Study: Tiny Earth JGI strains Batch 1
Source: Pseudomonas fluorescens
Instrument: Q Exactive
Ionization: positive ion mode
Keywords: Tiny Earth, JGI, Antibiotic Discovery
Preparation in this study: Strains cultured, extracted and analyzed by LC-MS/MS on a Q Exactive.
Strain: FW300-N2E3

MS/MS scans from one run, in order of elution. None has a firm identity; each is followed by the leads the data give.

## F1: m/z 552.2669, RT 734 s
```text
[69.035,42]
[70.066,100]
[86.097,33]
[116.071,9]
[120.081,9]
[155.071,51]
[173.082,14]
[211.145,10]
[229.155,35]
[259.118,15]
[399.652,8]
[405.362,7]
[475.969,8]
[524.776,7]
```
Low-mass fragments fit 173.082 C8H13O4+, 155.071 C8H11O3+, 120.081 C8H10N+, 116.071 C5H10NO2+, 86.097 C5H12N+. Often a marker: 86.097 (leucine or isoleucine immonium); isomers are possible.

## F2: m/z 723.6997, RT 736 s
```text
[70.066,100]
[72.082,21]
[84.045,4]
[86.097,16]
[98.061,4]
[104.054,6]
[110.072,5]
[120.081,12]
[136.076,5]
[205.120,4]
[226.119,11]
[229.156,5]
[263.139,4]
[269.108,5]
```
Low-mass fragments fit 120.081 C8H10N+, 110.072 C5H8N3+, 86.097 C5H12N+. Often a marker: 86.097 (leucine or isoleucine immonium); isomers are possible.

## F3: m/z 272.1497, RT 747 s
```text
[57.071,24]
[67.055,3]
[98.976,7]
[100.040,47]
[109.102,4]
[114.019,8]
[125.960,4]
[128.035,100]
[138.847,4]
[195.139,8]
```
Best ion formula, uncertain: C13H22NO5+.
Candidates for C13H21NO5 [M+H]+, with the chance of each: 21% heptyl 3-(2,5-dioxo-1,3-oxazolidin-4-yl)propanoate, CCCCCCCOC(=O)CCC1NC(=O)OC1=O; 79% none of these

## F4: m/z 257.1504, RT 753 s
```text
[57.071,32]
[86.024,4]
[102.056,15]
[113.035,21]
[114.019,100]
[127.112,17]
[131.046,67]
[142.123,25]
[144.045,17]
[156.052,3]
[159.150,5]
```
Low-mass fragments fit 142.123 C8H16NO+, 127.112 C8H15O+, 114.019 C4H4NO3+, 113.035 C4H5N2O2+, 102.056 C4H8NO2+.

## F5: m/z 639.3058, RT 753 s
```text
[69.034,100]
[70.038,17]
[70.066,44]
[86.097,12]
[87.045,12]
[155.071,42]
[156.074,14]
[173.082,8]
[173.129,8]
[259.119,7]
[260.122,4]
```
Low-mass fragments fit 173.129 C8H17N2O2+, 173.082 C8H13O4+, 155.071 C8H11O3+, 87.045 C4H7O2+, 86.097 C5H12N+.

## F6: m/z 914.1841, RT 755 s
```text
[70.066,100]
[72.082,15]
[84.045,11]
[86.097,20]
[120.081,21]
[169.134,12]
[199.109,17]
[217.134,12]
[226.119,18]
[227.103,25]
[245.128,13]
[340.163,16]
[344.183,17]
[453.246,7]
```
Low-mass fragments fit 169.134 C9H17N2O+, 120.081 C8H10N+, 86.097 C5H12N+, 84.045 C4H6NO+. Often a marker: 120.081 (phenylalanine immonium), 86.097 (leucine or isoleucine immonium); isomers are possible.

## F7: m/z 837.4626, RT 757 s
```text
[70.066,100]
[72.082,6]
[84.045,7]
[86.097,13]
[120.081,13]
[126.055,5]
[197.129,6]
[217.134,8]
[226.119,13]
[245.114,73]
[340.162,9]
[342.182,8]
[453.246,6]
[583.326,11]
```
Low-mass fragments fit 126.055 C6H8NO2+, 120.081 C8H10N+, 86.097 C5H12N+, 84.045 C4H6NO+.

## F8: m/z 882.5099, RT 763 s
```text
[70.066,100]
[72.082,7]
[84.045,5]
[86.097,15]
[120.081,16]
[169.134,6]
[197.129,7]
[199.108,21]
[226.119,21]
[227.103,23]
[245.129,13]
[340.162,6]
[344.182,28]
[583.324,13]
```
Low-mass fragments fit 169.134 C9H17N2O+, 120.081 C8H10N+, 86.097 C5H12N+, 84.045 C4H6NO+. Often a marker: 120.081 (phenylalanine immonium), 86.097 (leucine or isoleucine immonium); isomers are possible.

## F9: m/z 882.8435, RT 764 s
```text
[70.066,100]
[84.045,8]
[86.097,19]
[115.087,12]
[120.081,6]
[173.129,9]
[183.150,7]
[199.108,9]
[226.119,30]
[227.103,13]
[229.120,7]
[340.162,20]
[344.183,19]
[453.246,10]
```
Low-mass fragments fit 173.129 C8H17N2O2+, 120.081 C8H10N+, 115.087 C5H11N2O+, 86.097 C5H12N+, 84.045 C4H6NO+. Often a marker: 86.097 (leucine or isoleucine immonium); isomers are possible.

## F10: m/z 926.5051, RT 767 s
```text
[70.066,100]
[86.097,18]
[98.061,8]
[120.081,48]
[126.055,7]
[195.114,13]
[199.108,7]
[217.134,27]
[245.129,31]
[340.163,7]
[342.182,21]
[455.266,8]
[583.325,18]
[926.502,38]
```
Peaks explained: 120.081 C8H10N+, 70.066 C4H8N+. Likely formula C45H67N9O12 ([M+H]+, ion C45H68N9O12+).

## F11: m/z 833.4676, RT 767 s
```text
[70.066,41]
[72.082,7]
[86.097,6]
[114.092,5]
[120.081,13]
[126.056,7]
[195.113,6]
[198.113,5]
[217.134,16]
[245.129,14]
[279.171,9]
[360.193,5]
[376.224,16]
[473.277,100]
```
Low-mass fragments fit 126.056 C6H8NO2+, 120.081 C8H10N+, 114.092 C6H12NO+.

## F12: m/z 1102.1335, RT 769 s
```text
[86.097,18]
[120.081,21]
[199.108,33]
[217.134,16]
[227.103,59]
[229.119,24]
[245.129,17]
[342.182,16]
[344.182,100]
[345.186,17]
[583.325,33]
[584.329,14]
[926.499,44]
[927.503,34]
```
Low-mass fragments fit 120.081 C8H10N+, 86.097 C5H12N+. Often a marker: 120.081 (phenylalanine immonium), 86.097 (leucine or isoleucine immonium); isomers are possible.

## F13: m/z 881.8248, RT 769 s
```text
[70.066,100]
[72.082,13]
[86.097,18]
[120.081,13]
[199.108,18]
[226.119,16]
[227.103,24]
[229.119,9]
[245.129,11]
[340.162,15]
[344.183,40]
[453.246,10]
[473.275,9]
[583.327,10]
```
Low-mass fragments fit 120.081 C8H10N+, 86.097 C5H12N+. Often a marker: 86.097 (leucine or isoleucine immonium); isomers are possible.

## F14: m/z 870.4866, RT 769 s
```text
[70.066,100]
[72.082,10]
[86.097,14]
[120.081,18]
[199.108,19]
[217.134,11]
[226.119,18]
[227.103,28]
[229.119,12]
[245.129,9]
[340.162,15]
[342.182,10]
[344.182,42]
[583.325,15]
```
Low-mass fragments fit 120.081 C8H10N+, 86.097 C5H12N+. Often a marker: 120.081 (phenylalanine immonium); isomers are possible.

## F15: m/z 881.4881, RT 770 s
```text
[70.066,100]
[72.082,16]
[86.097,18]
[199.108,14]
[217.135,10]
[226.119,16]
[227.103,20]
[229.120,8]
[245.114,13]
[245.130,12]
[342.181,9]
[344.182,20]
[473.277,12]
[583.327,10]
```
Low-mass fragments fit 86.097 C5H12N+, 72.082 C4H10N+. Often a marker: 86.097 (leucine or isoleucine immonium); isomers are possible.

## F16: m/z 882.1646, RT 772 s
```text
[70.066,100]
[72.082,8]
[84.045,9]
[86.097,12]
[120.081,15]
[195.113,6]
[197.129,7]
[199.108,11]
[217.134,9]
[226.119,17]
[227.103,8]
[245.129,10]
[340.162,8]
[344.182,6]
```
Low-mass fragments fit 120.081 C8H10N+, 86.097 C5H12N+, 84.045 C4H6NO+. Often a marker: 120.081 (phenylalanine immonium); isomers are possible.

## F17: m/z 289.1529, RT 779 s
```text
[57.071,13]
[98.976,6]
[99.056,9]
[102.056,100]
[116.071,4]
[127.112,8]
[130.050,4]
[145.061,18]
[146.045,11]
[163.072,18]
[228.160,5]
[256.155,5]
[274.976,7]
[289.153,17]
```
Likely formula C14H22N2O3 ([M+Na]+, ion C14H22N2NaO3+). This ion alone may not settle the call.

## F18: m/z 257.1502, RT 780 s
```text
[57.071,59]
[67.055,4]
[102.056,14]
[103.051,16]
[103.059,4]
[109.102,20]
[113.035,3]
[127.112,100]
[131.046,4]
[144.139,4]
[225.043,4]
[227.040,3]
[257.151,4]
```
Likely formula C12H20N2O4 ([M+H]+, ion C12H21N2O4+). Likely class: Carboxylic acids and derivatives.
Candidates for C12H20N2O4 [M+H]+, with the chance of each: 13% CCCCCCCC(=O)NC1CC(=O)N(O)C1=O (in silico); 87% none of these

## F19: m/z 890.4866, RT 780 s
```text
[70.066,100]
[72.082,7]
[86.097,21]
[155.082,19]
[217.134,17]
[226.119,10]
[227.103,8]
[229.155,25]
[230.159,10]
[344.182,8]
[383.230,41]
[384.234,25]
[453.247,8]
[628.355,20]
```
Low-mass fragments fit 155.082 C7H11N2O2+, 86.097 C5H12N+. Often a marker: 86.097 (leucine or isoleucine immonium); isomers are possible.

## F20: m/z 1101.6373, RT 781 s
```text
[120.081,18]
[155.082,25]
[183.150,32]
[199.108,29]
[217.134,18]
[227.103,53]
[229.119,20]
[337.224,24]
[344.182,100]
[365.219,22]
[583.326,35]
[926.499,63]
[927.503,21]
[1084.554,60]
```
Low-mass fragments fit 155.082 C7H11N2O2+, 120.081 C8H10N+. Often a marker: 120.081 (phenylalanine immonium); isomers are possible.

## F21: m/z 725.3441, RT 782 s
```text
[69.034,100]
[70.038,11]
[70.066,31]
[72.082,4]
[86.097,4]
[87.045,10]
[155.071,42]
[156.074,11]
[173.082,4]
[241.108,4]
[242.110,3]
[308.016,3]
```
Ion formula C32H54NO17+; adduct and structure open. Likely class: Carboxylic acids and derivatives. What was isolated is the M+1 isotope of that ion.

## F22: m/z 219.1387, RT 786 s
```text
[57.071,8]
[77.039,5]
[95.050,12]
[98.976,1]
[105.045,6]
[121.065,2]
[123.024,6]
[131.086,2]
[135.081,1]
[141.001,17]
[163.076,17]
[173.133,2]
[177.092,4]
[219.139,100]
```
Losses from the precursor: C3H6 to 177.092, C4H8 to 163.076. Likely formula C14H18O2 ([M+H]+, ion C14H19O2+).

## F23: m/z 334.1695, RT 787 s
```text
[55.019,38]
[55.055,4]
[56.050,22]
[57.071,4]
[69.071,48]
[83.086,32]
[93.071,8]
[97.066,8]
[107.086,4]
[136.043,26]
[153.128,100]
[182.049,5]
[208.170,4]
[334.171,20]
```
Best ion formula, uncertain: C15H28NO5S+.

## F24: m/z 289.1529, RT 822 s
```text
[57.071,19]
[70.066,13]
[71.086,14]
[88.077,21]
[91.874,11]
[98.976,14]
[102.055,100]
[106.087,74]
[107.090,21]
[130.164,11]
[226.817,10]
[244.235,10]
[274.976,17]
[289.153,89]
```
Low-mass fragments fit 106.087 C4H12NO2+, 102.055 C4H8NO2+, 88.077 C4H10NO+, 70.066 C4H8N+.

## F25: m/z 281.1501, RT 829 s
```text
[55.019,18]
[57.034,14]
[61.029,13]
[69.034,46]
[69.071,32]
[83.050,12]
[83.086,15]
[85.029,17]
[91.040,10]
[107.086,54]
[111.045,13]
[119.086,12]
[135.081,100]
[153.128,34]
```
Best ion formula, uncertain: C14H21N2O4+. This spectrum alone may not be enough to confirm it.

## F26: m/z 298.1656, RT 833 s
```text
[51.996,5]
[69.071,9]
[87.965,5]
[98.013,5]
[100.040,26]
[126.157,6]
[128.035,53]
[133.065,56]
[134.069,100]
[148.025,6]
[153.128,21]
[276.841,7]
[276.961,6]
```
Best ion formula, uncertain: C15H24NO5+. This ion alone may not settle the call.

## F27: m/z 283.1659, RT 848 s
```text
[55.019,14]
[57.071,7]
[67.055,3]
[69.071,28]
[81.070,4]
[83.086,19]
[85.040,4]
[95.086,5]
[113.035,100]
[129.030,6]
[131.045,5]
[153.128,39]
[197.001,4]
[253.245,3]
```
Best ion formula, uncertain: C14H23N2O4+.

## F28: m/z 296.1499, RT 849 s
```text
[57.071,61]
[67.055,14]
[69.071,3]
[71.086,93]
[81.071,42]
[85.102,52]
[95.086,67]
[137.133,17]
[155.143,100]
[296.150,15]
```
Main product ions: 155.143 C10H19O+, 71.086 C5H11+. Best ion formula, uncertain: C15H22NO5+.

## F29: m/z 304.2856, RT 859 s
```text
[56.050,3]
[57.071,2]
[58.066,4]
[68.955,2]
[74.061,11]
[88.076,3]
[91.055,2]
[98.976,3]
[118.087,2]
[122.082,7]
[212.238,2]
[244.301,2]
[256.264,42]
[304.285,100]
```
Tentatively N,N-bis(2-hydroxyethyl)tridecan-1-amine oxide, CCCCCCCCCCCCC[N+]([O-])(CCO)CCO or a related isomer (C17H37NO3, [M+H]+). Likely class: Organonitrogen compounds.
Candidates for C17H37NO3 [M+H]+, with the chance of each: 53% N,N-bis(2-hydroxyethyl)tridecan-1-amine oxide, CCCCCCCCCCCCC[N+]([O-])(CCO)CCO; 47% none of these
